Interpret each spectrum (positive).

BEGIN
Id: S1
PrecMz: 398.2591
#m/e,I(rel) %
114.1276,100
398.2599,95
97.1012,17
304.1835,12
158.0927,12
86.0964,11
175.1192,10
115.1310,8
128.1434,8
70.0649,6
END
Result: Low-mass fragments fit 158.0927 C6H12N3O2+, 128.1434 C8H18N+, 114.1276 C7H16N+, 97.1012 C7H13+, 86.0964 C5H12N+, 70.0649 C4H8N+. Formula: undetermined. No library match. Observed at 10.0 min.

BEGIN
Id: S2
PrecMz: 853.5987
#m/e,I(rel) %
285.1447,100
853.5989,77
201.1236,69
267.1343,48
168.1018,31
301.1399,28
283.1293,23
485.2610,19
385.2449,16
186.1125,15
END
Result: Low-mass fragments fit 168.1018 C9H14NO2+. Formula: undetermined. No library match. Observed at 13.1 min.

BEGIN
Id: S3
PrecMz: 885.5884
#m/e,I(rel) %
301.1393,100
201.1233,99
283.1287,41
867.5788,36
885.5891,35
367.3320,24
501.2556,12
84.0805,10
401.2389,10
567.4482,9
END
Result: Mass differences fit H2O to 867.5788. Low-mass fragments fit 84.0805 C5H10N+. Formula: undetermined. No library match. Observed at 11.0 min.

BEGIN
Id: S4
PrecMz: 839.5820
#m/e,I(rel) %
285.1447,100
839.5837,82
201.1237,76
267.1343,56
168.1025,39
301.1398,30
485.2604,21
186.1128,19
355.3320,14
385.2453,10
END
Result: Formula: undetermined. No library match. Observed at 12.7 min.

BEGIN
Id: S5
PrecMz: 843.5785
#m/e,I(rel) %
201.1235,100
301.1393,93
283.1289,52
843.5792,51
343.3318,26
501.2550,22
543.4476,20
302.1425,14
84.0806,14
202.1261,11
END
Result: Ion formula probably C42H79N6O11+. (p = 0.59). Observed at 12.9 min.
Peak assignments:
- 84.0806 C5H10N+
- 201.1235 C9H17N2O3+
- 283.1289 C13H19N2O5+
- 301.1393 C13H21N2O6+
- 343.3318 C20H43N2O2+
- 501.2550 C22H37N4O9+
- 543.4476 C29H59N4O5+
- 843.5792 C42H79N6O11+ precursor

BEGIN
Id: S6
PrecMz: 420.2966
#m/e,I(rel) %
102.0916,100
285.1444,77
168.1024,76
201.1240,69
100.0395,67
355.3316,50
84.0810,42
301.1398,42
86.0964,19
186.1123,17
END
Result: Low-mass fragments fit 102.0916 C5H12NO+, 100.0395 C4H6NO2+, 86.0964 C5H12N+, 84.0810 C5H10N+. Possible markers: 86.0964 (leucine or isoleucine immonium), 84.0810 (lysine or pipecolate immonium). Formula: undetermined. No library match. Observed at 12.6 min.

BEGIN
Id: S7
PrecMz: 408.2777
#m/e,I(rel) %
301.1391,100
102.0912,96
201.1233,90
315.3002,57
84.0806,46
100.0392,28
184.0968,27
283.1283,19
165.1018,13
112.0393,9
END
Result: Low-mass fragments fit 165.1018 C9H13N2O+, 112.0393 C5H6NO2+, 102.0912 C5H12NO+, 100.0392 C4H6NO2+, 84.0806 C5H10N+. Possible markers: 84.0806 (lysine or pipecolate immonium). Formula: undetermined. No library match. Observed at 11.7 min.

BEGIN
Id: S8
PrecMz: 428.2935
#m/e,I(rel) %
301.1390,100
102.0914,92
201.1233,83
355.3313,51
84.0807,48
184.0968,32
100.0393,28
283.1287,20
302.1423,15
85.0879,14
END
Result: Low-mass fragments fit 102.0914 C5H12NO+, 100.0393 C4H6NO2+, 84.0807 C5H10N+. Possible markers: 84.0807 (lysine or pipecolate immonium). Formula: undetermined. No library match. Observed at 12.8 min.

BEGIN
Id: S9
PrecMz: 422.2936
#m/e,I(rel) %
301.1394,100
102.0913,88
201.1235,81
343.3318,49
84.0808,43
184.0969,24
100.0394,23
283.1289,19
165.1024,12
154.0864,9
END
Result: Low-mass fragments fit 165.1024 C9H13N2O+, 154.0864 C8H12NO2+, 102.0913 C5H12NO+, 100.0394 C4H6NO2+, 84.0808 C5H10N+. Possible markers: 84.0808 (lysine or pipecolate immonium). Formula: undetermined. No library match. Observed at 12.8 min.

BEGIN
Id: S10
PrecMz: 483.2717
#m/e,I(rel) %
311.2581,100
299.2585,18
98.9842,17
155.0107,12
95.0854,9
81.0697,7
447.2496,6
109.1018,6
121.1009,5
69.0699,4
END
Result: A weak lead: LPG 16:1, C22H43O9P, [M+H]+. (p = 0.50). Observed at 11.6 min.
Peak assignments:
- 81.0697 C6H9+
- 95.0854 C7H11+
- 98.9842 H4O4P+
- 109.1018 C8H13+
- 121.1009 C9H13+
- 155.0107 C3H8O5P+
- 299.2585 C18H35O3+
- 311.2581 C19H35O3+
- 447.2496 C22H40O7P+ (2 H2O lost)

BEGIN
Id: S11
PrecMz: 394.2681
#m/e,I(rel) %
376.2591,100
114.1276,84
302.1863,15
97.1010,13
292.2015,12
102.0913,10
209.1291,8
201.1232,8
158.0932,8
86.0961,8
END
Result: Mass differences fit H2O to 376.2591. Low-mass fragments fit 114.1276 C7H16N+, 102.0913 C5H12NO+, 97.1010 C7H13+, 86.0961 C5H12N+. Formula: undetermined. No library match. Observed at 10.5 min.

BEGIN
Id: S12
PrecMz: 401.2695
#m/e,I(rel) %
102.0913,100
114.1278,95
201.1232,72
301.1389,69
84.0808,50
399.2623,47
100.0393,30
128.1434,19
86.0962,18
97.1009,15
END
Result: Low-mass fragments fit 128.1434 C8H18N+, 114.1278 C7H16N+, 102.0913 C5H12NO+, 100.0393 C4H6NO2+, 97.1009 C7H13+, 86.0962 C5H12N+, 84.0808 C5H10N+. Possible markers: 86.0962 (leucine or isoleucine immonium), 84.0808 (lysine or pipecolate immonium). Formula: undetermined. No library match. Observed at 11.3 min.

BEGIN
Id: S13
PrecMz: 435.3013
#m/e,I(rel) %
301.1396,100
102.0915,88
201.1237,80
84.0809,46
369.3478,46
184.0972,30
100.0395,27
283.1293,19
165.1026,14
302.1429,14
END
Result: Low-mass fragments fit 165.1026 C9H13N2O+, 102.0915 C5H12NO+, 100.0395 C4H6NO2+, 84.0809 C5H10N+. Possible markers: 84.0809 (lysine or pipecolate immonium). Formula: undetermined. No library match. Observed at 13.2 min.

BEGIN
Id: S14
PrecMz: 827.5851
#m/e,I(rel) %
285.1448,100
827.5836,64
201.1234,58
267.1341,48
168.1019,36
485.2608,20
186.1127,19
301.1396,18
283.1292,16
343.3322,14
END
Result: Low-mass fragments fit 168.1019 C9H14NO2+. Formula: undetermined. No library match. Observed at 12.8 min.

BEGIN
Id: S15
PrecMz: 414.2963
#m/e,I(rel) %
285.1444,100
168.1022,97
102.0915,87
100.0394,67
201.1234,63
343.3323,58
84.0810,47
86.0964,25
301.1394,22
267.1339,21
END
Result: Low-mass fragments fit 168.1022 C9H14NO2+, 102.0915 C5H12NO+, 100.0394 C4H6NO2+, 86.0964 C5H12N+, 84.0810 C5H10N+. Possible markers: 86.0964 (leucine or isoleucine immonium), 84.0810 (lysine or pipecolate immonium). Formula candidates: C21H40N3O5+ (76% of fragment height). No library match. Observed at 12.8 min.

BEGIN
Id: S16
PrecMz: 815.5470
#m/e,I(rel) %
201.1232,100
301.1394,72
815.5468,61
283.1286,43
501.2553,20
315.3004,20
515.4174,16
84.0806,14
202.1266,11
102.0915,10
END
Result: Low-mass fragments fit 102.0915 C5H12NO+, 84.0806 C5H10N+. Formula: undetermined. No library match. Observed at 11.7 min.

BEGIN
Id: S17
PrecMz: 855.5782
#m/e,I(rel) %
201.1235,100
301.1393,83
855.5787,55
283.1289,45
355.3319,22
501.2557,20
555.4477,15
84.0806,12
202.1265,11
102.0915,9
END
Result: Low-mass fragments fit 102.0915 C5H12NO+, 84.0806 C5H10N+. Formula: undetermined. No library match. Observed at 12.7 min.

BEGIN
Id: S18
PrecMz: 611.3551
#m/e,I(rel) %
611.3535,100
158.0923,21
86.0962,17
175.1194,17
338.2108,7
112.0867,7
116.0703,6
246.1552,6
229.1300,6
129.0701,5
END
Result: Low-mass fragments fit 158.0923 C6H12N3O2+, 129.0701 C10H9+, 116.0703 C5H10NO2+, 112.0867 C5H10N3+, 86.0962 C5H12N+. Possible markers: 86.0962 (leucine or isoleucine immonium). Formula: undetermined. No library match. Observed at 9.6 min.

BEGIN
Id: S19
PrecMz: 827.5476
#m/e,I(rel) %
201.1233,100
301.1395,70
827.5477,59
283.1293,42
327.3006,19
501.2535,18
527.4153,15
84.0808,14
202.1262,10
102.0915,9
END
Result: Low-mass fragments fit 102.0915 C5H12NO+, 84.0808 C5H10N+. Formula: undetermined. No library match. Observed at 11.6 min.

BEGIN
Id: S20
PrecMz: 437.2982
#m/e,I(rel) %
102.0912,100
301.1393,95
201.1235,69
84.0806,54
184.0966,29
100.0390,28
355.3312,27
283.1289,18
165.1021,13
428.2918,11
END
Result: Ion formula probably C22H42N2NaO5+. This ion alone may not settle the call. (p = 0.64). Observed at 11.1 min.
Peak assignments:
- 84.0806 C5H10N+
- 100.0390 C4H6NO2+
- 102.0912 C5H12NO+
- 165.1021 C9H13N2O+
- 184.0966 C9H14NO3+
- 201.1235 C9H17N2O3+

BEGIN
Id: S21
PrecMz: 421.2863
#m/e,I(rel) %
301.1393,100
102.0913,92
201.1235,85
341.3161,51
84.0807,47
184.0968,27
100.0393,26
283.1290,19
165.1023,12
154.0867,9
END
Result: Low-mass fragments fit 165.1023 C9H13N2O+, 102.0913 C5H12NO+, 100.0393 C4H6NO2+, 84.0807 C5H10N+. Possible markers: 84.0807 (lysine or pipecolate immonium). Formula: undetermined. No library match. Observed at 12.1 min.

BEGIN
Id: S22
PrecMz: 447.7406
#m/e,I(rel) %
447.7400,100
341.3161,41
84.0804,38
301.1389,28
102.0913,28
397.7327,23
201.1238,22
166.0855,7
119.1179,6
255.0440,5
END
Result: Low-mass fragments fit 119.1179 C5H15N2O+, 102.0913 C5H12NO+, 84.0804 C5H10N+. Possible markers: 84.0804 (lysine or pipecolate immonium). Formula: undetermined. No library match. Observed at 12.2 min.

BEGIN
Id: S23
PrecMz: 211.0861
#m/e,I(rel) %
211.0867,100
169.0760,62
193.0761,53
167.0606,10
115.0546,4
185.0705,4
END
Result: [M+H]+ of C13H10N2O, probably 1-acetyl beta carboline, CC(=O)c1nccc2c1[nH]c1ccccc12. (p = 0.74). Observed at 8.7 min.
Structure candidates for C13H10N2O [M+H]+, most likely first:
- 1-acetyl beta carboline, CC(=O)c1nccc2c1[nH]c1ccccc12 (0.74)
- 1-(3H-benzo[e]benzimidazol-2-yl)ethanone, CC(=O)c1nc2c(ccc3ccccc32)[nH]1 (0.05)
- not listed (0.21)
Peak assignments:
- 115.0546 C9H7+ (C4H4N2O lost)
- 167.0606 C11H7N2+ (C2H4O lost)
- 169.0760 C11H9N2+ (C2H2O lost)
- 185.0705 C11H9N2O+ (C2H2 lost)
- 193.0761 C13H9N2+ (H2O lost)
- 211.0867 C13H11N2O+ precursor

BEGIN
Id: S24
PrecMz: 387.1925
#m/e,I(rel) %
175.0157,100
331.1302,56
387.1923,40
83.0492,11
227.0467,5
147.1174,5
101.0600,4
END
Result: Ion formula probably C21H27N2O5+. Observed at 11.0 min.

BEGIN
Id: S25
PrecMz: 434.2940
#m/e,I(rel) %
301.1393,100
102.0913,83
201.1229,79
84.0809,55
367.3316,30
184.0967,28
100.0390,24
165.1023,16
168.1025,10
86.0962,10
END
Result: Low-mass fragments fit 165.1023 C9H13N2O+, 102.0913 C5H12NO+, 100.0390 C4H6NO2+, 86.0962 C5H12N+, 84.0809 C5H10N+. Possible markers: 84.0809 (lysine or pipecolate immonium). Formula: undetermined. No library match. Observed at 11.1 min.

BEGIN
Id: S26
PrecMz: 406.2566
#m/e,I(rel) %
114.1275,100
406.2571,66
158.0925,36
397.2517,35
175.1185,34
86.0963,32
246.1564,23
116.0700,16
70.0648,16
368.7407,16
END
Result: Low-mass fragments fit 158.0925 C6H12N3O2+, 114.1275 C7H16N+, 86.0963 C5H12N+, 70.0648 C4H8N+. Possible markers: 86.0963 (leucine or isoleucine immonium), 70.0648 (proline immonium). Formula: undetermined. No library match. Observed at 9.2 min.

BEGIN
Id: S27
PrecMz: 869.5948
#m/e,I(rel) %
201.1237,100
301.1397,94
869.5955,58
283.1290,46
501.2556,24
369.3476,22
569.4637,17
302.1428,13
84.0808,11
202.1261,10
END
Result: Low-mass fragments fit 84.0808 C5H10N+. Formula: undetermined. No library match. Observed at 13.2 min.

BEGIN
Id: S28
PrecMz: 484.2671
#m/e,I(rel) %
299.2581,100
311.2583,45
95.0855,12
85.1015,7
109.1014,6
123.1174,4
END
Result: Low-mass fragments fit 109.1014 C8H13+, 95.0855 C7H11+, 85.1015 C6H13+. Formula candidates: C21H43NO9P+ (93% of fragment height). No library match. Observed at 11.4 min.

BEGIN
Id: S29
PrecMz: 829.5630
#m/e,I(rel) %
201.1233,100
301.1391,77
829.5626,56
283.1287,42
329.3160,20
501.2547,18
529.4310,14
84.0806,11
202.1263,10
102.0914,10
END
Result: Ion C41H77N6O11+, likely [M+H]+ of C41H76N6O11; structure open. (p = 0.81). Observed at 12.3 min.
Structure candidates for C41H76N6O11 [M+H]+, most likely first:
- CCCCCCCCCCCCCC(=O)NCCCCCN(O)C(=O)CCC(=O)NCCCCCN(O)C(=O)CCC(=O)NCCCCCN(O)C(=O)CCC(=O)O (in silico) (0.14)
- CC(C)CCCCCCCCCCC(=O)N(O)CCCCCNC(=O)CCC(=O)N(O)CCCCCNC(=O)CCC(=O)N(O)CCCCCNC(=O)CCC(=O)O (in silico) (0.03)
- not listed (0.83)
Peak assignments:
- 84.0806 C5H10N+
- 102.0914 C5H12NO+
- 201.1233 C9H17N2O3+
- 283.1287 C13H19N2O5+
- 301.1391 C13H21N2O6+
- 329.3160 C19H41N2O2+
- 501.2547 C22H37N4O9+
- 529.4310 C28H57N4O5+
- 829.5626 C41H77N6O11+ precursor

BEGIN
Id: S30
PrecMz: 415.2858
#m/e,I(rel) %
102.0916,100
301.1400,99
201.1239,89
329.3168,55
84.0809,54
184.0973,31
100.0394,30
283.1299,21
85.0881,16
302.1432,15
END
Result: Low-mass fragments fit 102.0916 C5H12NO+, 100.0394 C4H6NO2+, 84.0809 C5H10N+. Possible markers: 84.0809 (lysine or pipecolate immonium). Formula: undetermined. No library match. Observed at 12.5 min.

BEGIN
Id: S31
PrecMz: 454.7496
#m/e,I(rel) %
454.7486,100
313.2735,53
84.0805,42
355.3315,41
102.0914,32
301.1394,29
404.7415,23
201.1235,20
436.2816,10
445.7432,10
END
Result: Low-mass fragments fit 102.0914 C5H12NO+, 84.0805 C5H10N+. Possible markers: 84.0805 (lysine or pipecolate immonium). Formula: undetermined. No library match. Observed at 12.8 min.

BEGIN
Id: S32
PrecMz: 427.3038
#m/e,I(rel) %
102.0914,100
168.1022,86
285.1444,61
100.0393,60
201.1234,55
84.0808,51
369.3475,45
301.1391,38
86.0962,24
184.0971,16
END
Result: Low-mass fragments fit 168.1022 C9H14NO2+, 102.0914 C5H12NO+, 100.0393 C4H6NO2+, 86.0962 C5H12N+, 84.0808 C5H10N+. Possible markers: 86.0962 (leucine or isoleucine immonium), 84.0808 (lysine or pipecolate immonium). Formula: undetermined. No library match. Observed at 13.1 min.

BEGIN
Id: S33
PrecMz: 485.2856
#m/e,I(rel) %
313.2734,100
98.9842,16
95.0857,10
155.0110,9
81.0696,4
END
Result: A weak lead: LPG 16:0, C22H45O9P, [M+H]+. (p = 0.70). Observed at 12.4 min.
Peak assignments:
- 81.0696 C6H9+
- 95.0857 C7H11+
- 98.9842 H4O4P+
- 155.0110 C3H8O5P+
- 313.2734 C19H37O3+

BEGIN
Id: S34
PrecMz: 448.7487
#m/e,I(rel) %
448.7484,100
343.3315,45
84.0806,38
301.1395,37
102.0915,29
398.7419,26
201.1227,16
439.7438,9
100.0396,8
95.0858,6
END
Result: Low-mass fragments fit 102.0915 C5H12NO+, 100.0396 C4H6NO2+, 95.0858 C7H11+, 84.0806 C5H10N+. Possible markers: 84.0806 (lysine or pipecolate immonium). Formula: undetermined. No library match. Observed at 12.9 min.

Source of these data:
Species: Pseudoalteromonas
Acquired on: impact II
Preparation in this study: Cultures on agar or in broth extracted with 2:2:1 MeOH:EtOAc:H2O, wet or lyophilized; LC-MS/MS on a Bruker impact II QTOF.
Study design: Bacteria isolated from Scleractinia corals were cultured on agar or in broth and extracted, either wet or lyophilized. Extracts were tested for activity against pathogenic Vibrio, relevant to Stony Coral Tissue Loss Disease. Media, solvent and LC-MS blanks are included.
This injection: medium: broth; strain: Cnat2-18; extract: Lyophilized
Study: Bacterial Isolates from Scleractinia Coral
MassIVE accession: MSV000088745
